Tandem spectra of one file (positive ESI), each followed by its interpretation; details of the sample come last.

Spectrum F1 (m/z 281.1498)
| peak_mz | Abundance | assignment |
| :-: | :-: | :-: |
| 72.0834 | 4 |  |
| 91.0549 | 24 | C7H7+ |
| 110.0714 | 6 |  |
| 119.0494 | 18 | C8H7O+ |
| 120.0820 | 10 |  |
| 136.0758 | 100 | C8H10NO+ |
| 150.0766 | 16 | C5H12NO4+ |
| 172.0748 | 6 | C11H10NO+ |
| 175.0862 | 6 | C10H11N2O+ |
| 200.0681 | 7 |  |
Result: [M+H]+ of C14H20N2O4; a weak lead is Tyrosyl-Valine, CC(C)C(NC(=O)C(N)Cc1ccc(O)cc1)C(=O)O or something close to it. Likely class: Carboxylic acids and derivatives. Retention time: 2.7 min.
Ranked candidates for C14H20N2O4 [M+H]+: Tyrosyl-Valine, CC(C)C(NC(=O)C(N)Cc1ccc(O)cc1)C(=O)O: 51%; Val-Tyr, CC(C)C(N)C(=O)NC(Cc1ccc(O)cc1)C(=O)O: 4%; not listed: 45%

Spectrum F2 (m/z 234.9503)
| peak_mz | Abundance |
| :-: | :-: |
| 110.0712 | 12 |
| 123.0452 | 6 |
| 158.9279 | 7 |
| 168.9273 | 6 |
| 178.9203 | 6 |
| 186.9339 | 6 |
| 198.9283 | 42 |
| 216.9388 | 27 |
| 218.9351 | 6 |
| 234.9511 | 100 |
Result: Reads as inorganic or metal-containing ion. Retention time: 1.1 min.

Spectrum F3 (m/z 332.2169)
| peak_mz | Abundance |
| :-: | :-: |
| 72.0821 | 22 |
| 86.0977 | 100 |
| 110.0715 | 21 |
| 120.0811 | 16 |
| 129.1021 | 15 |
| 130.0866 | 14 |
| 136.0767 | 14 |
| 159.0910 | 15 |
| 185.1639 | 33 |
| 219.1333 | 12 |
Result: Ion C15H30N3O5+, likely [M+H]+ of C15H29N3O5; structure open. Retention time: 2.9 min.

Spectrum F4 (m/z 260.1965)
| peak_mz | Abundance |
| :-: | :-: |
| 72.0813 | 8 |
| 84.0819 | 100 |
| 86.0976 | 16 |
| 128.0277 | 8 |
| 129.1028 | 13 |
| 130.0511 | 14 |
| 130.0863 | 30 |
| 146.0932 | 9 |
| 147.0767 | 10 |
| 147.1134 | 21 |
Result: Composition C12H26N3O3+; not identified further. A better scan would help confirm this. Retention time: 0.5 min.

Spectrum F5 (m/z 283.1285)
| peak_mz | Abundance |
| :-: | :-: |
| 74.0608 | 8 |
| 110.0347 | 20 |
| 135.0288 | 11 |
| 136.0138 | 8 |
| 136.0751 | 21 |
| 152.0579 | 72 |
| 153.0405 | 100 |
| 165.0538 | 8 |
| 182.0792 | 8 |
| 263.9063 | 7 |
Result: Tentative composition C13H19N2O5+. The call may need more than this one scan. Some main peaks are unassigned, so the spectrum may be mixed. Retention time: 1.2 min.

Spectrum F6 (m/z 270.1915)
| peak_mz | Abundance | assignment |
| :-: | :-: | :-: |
| 98.0610 | 16 |  |
| 120.0806 | 26 |  |
| 138.1271 | 9 | C9H16N+ |
| 140.0706 | 18 | C7H10NO2+ |
| 141.1023 | 14 | C7H13N2O+ |
| 166.1230 | 11 | C10H16NO+ |
| 183.1486 | 64 | C10H19N2O+ (C2H5N3O lost) |
| 211.1436 | 100 | C11H19N2O2+ (CH5N3 lost) |
| 224.1276 | 12 | C10H16N4O2+• |
| 270.1930 | 19 | C12H24N5O2+ (precursor) |
Result: Ion C12H24N5O2+, likely [M+H]+ of C12H23N5O2; structure open. Retention time: 3.0 min.
Ranked candidates for C12H23N5O2 [M+H]+: cyclo(L-Leu-Arg), CC(C)CC1NC(=O)C(CCCNC(=N)N)NC1=O: 40%; CCC(C)C1NC(=O)C(CCCNC(=N)N)NC1=O (in silico): 4%; not listed: 56%

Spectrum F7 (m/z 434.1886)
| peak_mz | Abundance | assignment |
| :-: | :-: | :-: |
| 127.0862 | 18 | C6H11N2O+ |
| 159.0583 | 9 | C6H11N2OS+ |
| 169.0968 | 45 | C8H13N2O2+ |
| 201.0685 | 36 | C8H13N2O2S+ |
| 257.1962 | 9 | C12H25N4O2+ |
| 272.1415 | 10 | C12H22N3O2S+ |
| 323.1564 | 15 | C12H27N4O2S2+ |
| 392.1784 | 20 | C15H30N5O3S2+ (C2H2O lost) |
| 416.1801 | 10 | C17H30N5O3S2+ (H2O lost) |
| 434.1887 | 100 | C17H32N5O4S2+ (precursor) |
Result: Ion C17H32N5O4S2+, likely [M+H]+ of C17H31N5O4S2; structure open. Likely class: Carboxylic acids and derivatives. Retention time: 1.8 min.

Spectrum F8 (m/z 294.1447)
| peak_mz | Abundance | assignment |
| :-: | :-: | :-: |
| 84.0461 | 22 |  |
| 84.0824 | 22 |  |
| 86.0967 | 14 | C5H12N+ |
| 110.0718 | 34 | C5H8N3+ |
| 120.0803 | 100 |  |
| 129.1021 | 29 | C6H13N2O+ |
| 130.0861 | 17 | C6H12NO2+ |
| 136.0766 | 15 | C8H10NO+ |
| 166.0855 | 24 | C9H12NO2+ |
| 192.1031 | 18 |  |
Result: [M+H]+ of C14H19N3O4; probably Gln-Phe, NC(=O)CCC(N)C(=O)NC(Cc1ccccc1)C(=O)O or a near isomer. Likely class: Carboxylic acids and derivatives. Retention time: 2.9 min.
Ranked candidates for C14H19N3O4 [M+H]+: Gln-Phe, NC(=O)CCC(N)C(=O)NC(Cc1ccccc1)C(=O)O: 71%; not listed: 29%

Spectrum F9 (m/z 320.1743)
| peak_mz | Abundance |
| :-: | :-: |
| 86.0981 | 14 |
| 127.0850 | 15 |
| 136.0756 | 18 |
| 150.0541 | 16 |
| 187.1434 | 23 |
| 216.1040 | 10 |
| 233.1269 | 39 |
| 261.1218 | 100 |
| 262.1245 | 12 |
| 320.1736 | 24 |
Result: Fragments with one fitting formula: 136.0756 C8H10NO+. Possible markers: 136.0756 (tyrosine immonium). Retention time: 1.1 min.

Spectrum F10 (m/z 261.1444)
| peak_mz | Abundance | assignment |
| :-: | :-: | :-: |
| 84.0459 | 14 |  |
| 84.0821 | 23 |  |
| 86.0978 | 58 |  |
| 87.0323 | 14 |  |
| 130.0505 | 29 | C5H8NO3+ |
| 131.0566 | 22 |  |
| 182.1166 | 29 | C10H16NO2+ (CH5NO3 lost) |
| 200.1273 | 100 | C10H18NO3+ (CH3NO2 lost) |
| 234.9530 | 14 |  |
| 244.9335 | 18 |  |
Result: Ion C11H21N2O5+, likely [M+H]+ of C11H20N2O5; structure open. Likely class: Carboxylic acids and derivatives. A better scan would help confirm this. Retention time: 0.8 min.

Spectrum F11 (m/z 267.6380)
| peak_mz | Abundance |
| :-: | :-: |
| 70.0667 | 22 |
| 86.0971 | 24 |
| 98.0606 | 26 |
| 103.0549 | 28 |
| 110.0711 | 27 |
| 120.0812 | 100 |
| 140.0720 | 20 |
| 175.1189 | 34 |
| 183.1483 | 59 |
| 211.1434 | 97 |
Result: No confident match or formula. Retention time: 3.0 min.

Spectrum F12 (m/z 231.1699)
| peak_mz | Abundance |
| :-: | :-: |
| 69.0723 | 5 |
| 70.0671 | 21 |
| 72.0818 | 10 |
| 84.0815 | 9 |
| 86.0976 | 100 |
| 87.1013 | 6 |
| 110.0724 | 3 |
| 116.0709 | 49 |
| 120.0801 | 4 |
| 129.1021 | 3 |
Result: Composition C11H23N2O3+; not identified further. A better scan would help confirm this. Retention time: 2.9 min.

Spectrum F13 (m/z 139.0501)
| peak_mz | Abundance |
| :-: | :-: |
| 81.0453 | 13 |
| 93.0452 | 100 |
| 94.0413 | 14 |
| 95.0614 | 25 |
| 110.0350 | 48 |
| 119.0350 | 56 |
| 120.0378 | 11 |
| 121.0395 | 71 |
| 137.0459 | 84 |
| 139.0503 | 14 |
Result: [M+H]+ of C6H6N2O2, probably Urocanic acid, O=C(O)C=Cc1cnc[nH]1. Retention time: 0.4 min.

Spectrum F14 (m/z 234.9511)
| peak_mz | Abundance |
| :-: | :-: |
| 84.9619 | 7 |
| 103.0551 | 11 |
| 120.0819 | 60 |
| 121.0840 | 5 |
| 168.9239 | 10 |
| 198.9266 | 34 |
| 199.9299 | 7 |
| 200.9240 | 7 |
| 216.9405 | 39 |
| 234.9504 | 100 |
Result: Reads as inorganic or metal-containing ion. Retention time: 2.4 min.

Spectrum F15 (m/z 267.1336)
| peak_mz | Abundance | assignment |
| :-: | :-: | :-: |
| 70.0672 | 15 |  |
| 84.0813 | 16 | C5H10N+ |
| 86.0977 | 20 |  |
| 110.0708 | 12 |  |
| 120.0807 | 100 |  |
| 158.0921 | 12 |  |
| 166.0865 | 24 | C9H12NO2+ |
| 175.1183 | 21 |  |
| 183.1476 | 11 |  |
| 211.1437 | 22 | C11H19N2O2+ (C2O2 lost) |
Result: [M+H]+ of C13H18N2O4; a weak lead is H-Thr-Phe-OH, CC(O)C(N)C(=O)NC(Cc1ccccc1)C(=O)O or something close to it. Likely class: Carboxylic acids and derivatives. Retention time: 2.9 min.
Ranked candidates for C13H18N2O4 [M+H]+: H-Thr-Phe-OH, CC(O)C(N)C(=O)NC(Cc1ccccc1)C(=O)O: 24%; not listed: 76%

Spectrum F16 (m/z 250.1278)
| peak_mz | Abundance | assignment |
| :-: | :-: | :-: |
| 84.0822 | 12 |  |
| 87.0327 | 8 |  |
| 98.9740 | 9 |  |
| 131.0566 | 21 |  |
| 137.0458 | 10 |  |
| 168.1006 | 35 |  |
| 186.1118 | 100 | C9H16NO3+ (CH2O2 + H2O lost) |
| 204.1221 | 7 | C9H18NO4+ (CH2O2 lost) |
| 214.1062 | 22 |  |
| 232.1168 | 14 | C10H18NO5+ (H2O lost) |
Result: Ion C10H20NO6+, likely [M+H]+ of C10H19NO6; structure open. A better scan would help confirm this. Retention time: 0.4 min.

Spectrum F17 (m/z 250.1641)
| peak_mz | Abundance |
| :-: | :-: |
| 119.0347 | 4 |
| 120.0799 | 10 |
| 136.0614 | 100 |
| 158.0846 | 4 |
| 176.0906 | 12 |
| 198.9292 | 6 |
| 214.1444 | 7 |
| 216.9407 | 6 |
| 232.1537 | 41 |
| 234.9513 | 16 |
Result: Tentative composition C11H24NO5+. The call may need more than this one scan. Retention time: 1.1 min.

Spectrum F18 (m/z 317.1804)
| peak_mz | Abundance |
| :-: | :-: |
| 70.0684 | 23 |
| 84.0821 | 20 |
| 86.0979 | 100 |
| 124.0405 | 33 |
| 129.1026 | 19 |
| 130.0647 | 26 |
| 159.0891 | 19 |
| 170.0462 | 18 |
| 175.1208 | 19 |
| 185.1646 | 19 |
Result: Fragments with one fitting formula: 130.0647 C9H8N+, 129.1026 C6H13N2O+. Possible markers: 130.0647 (indole methylene). Retention time: 2.7 min.

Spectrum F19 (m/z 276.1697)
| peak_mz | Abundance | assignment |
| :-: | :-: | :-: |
| 84.0821 | 24 |  |
| 91.0553 | 36 |  |
| 110.0709 | 17 | C5H8N3+ |
| 116.0703 | 31 | C5H10NO2+ |
| 119.0497 | 23 | C8H7O+ |
| 120.0813 | 52 |  |
| 136.0759 | 100 | C8H10NO+ |
| 175.0861 | 33 | C10H11N2O+ |
| 234.9508 | 20 |  |
| 259.1424 | 29 |  |
Result: Composition C15H22N3O2+; not identified further. Likely class: Carboxylic acids and derivatives. A better scan would help confirm this. Retention time: 2.9 min.
Ranked candidates for C15H21N3O2 [M+H]+: 3-(4-aminobutyl)-6-benzylpiperazine-2,5-dione, NCCCCC1NC(=O)C(Cc2ccccc2)NC1=O: 37%; not listed: 63%

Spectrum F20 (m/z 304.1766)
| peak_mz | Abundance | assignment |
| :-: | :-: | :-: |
| 86.0975 | 21 |  |
| 91.0551 | 9 | C7H7+ |
| 98.0607 | 18 | C5H8NO+ |
| 120.0813 | 18 |  |
| 175.0861 | 13 | C10H11N2O+ |
| 200.1069 | 18 | C13H14NO+ |
| 217.1329 | 56 | C13H17N2O+ (C2H5N3O lost) |
| 245.1280 | 100 | C14H17N2O2+ (CH5N3 lost) |
| 246.1309 | 13 |  |
| 304.1762 | 20 | C15H22N5O2+ (precursor) |
Result: [M+H]+ of C15H21N5O2; probably N=C(N)NCCCC1NC(=O)C(Cc2ccccc2)NC1=O or a near isomer. Likely class: Carboxylic acids and derivatives. Retention time: 3.0 min.
Ranked candidates for C15H21N5O2 [M+H]+: N=C(N)NCCCC1NC(=O)C(Cc2ccccc2)NC1=O: 74%; not listed: 26%

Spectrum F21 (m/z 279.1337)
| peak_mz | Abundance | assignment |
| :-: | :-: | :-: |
| 70.0676 | 8 |  |
| 84.0825 | 7 |  |
| 86.0967 | 5 | C5H12N+ |
| 91.0551 | 18 | C7H7+ |
| 110.0725 | 7 |  |
| 116.0712 | 23 | C5H10NO2+ |
| 119.0492 | 18 | C8H7O+ |
| 120.0807 | 21 |  |
| 136.0755 | 100 | C8H10NO+ |
| 137.0789 | 9 |  |
Result: [M+H]+ of C14H18N2O4; a weak lead is tyrosyl-proline, NC(Cc1ccc(O)cc1)C(=O)N1CCCC1C(=O)O or something close to it. Likely class: Carboxylic acids and derivatives. Retention time: 2.9 min.
Ranked candidates for C14H18N2O4 [M+H]+: tyrosyl-proline, NC(Cc1ccc(O)cc1)C(=O)N1CCCC1C(=O)O: 64%; NC(Cc1ccccc1)C(=O)N1CC(O)CC1C(=O)O: 4%; not listed: 32%

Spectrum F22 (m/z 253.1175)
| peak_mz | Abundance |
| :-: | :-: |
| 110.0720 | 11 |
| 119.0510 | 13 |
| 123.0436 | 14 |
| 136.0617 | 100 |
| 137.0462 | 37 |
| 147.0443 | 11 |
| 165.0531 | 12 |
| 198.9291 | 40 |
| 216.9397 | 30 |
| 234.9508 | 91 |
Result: Tentative composition C12H17N2O4+. The call may need more than this one scan. Retention time: 1.0 min.

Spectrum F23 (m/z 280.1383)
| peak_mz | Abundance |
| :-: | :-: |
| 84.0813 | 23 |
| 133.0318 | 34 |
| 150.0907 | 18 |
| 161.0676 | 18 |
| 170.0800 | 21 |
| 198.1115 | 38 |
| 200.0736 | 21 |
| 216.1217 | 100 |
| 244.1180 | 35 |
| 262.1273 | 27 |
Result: Composition C11H22NO7+; not identified further. A better scan would help confirm this. Retention time: 0.5 min.

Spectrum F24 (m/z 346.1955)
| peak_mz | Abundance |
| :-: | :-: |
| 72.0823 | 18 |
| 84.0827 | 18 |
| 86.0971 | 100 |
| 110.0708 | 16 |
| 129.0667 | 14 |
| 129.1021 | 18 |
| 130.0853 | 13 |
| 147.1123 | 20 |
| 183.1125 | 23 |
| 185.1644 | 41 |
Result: Fragments with one fitting formula: 147.1123 C6H15N2O2+, 129.1021 C6H13N2O+, 110.0708 C5H8N3+. Possible markers: 110.0708 (histidine immonium). Retention time: 2.7 min.

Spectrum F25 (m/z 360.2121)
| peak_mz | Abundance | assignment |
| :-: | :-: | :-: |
| 70.0665 | 21 |  |
| 72.0825 | 30 |  |
| 84.0820 | 26 |  |
| 86.0972 | 100 | C5H12N+ |
| 110.0716 | 29 | C5H8N3+ |
| 129.1014 | 34 | C6H13N2O+ |
| 136.0771 | 18 |  |
| 148.0599 | 27 | C5H10NO4+ |
| 185.1643 | 72 | C10H21N2O+ |
| 261.1454 | 22 | C11H21N2O5+ (C5H9NO lost) |
Result: [M+H]+ of C16H29N3O6; a weak lead is Leu-Val-Glu, CC(C)CC(N)C(=O)NC(C(=O)NC(CCC(=O)O)C(=O)O)C(C)C or something close to it. A better scan would help confirm this. Retention time: 2.9 min.
Ranked candidates for C16H29N3O6 [M+H]+: Leu-Val-Glu, CC(C)CC(N)C(=O)NC(C(=O)NC(CCC(=O)O)C(=O)O)C(C)C: 7%; Ile-Val-Glu, CCC(C)C(N)C(=O)NC(C(=O)NC(CCC(=O)O)C(=O)O)C(C)C: 6%; not listed: 87%

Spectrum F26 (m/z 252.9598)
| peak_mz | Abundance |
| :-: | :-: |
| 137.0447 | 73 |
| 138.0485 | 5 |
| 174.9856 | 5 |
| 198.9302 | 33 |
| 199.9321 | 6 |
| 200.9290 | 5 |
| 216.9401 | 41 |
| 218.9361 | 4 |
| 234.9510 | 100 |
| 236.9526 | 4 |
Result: Reads as inorganic or metal-containing ion. Retention time: 2.4 min.

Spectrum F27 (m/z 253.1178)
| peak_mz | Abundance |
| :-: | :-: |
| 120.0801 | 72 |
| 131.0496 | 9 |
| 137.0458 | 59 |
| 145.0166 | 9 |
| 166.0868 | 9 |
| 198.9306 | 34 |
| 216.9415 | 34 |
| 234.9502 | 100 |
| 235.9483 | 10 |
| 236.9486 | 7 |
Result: Tentative composition C12H17N2O4+. Some main peaks are unassigned, so the spectrum may be mixed. Retention time: 2.5 min.

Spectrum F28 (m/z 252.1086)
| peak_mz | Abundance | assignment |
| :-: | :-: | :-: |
| 123.0424 | 4 |  |
| 136.0615 | 100 | C5H6N5+ protonated adenine |
| 137.0461 | 8 | C5H5N4O+ |
| 165.0541 | 3 |  |
| 176.0928 | 5 | C8H10N5+ (C2H4O3 lost) |
| 198.9282 | 9 |  |
| 214.1422 | 3 |  |
| 216.9403 | 9 |  |
| 232.1537 | 15 |  |
| 234.9498 | 21 |  |
Result: [M+H]+ of C10H13N5O3, probably Deoxyadenosine, Nc1ncnc2c1ncn2C1CC(O)C(CO)O1. Retention time: 1.0 min.
Ranked candidates for C10H13N5O3 [M+H]+: Deoxyadenosine, Nc1ncnc2c1ncn2C1CC(O)C(CO)O1: 75%; not listed: 25%

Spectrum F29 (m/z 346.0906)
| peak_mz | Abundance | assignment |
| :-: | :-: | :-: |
| 81.0351 | 11 |  |
| 86.0980 | 10 |  |
| 129.1021 | 7 | C6H13N2O+ |
| 133.0624 | 6 |  |
| 136.0384 | 7 |  |
| 136.0616 | 100 | C5H6N5+ |
| 137.0656 | 6 |  |
| 147.0767 | 5 | C5H11N2O3+ |
| 185.1633 | 19 |  |
| 186.1680 | 6 |  |
Result: [M+H]+ of C11H16N5O6P; a weak lead is COP(=O)(O)OC1CC(n2cnc3c(N)ncnc32)OC1CO or something close to it. A better scan would help confirm this. Retention time: 1.4 min.
Ranked candidates for C11H16N5O6P [M+H]+: COP(=O)(O)OC1CC(n2cnc3c(N)ncnc32)OC1CO: 33%; COP(=O)(O)OCC1OC(n2cnc3c(N)ncnc32)CC1O: 5%; not listed: 62%

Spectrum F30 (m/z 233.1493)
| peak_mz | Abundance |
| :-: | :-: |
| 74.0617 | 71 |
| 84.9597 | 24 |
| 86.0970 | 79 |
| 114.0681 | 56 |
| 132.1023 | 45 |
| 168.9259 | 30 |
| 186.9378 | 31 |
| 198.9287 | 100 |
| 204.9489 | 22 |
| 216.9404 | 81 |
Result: Tentative composition C10H21N2O4+. Some main peaks are unassigned, so the spectrum may be mixed. Retention time: 1.5 min.

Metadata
Organism or sample type: Mus musculus
Acquired on: maXis
Preparation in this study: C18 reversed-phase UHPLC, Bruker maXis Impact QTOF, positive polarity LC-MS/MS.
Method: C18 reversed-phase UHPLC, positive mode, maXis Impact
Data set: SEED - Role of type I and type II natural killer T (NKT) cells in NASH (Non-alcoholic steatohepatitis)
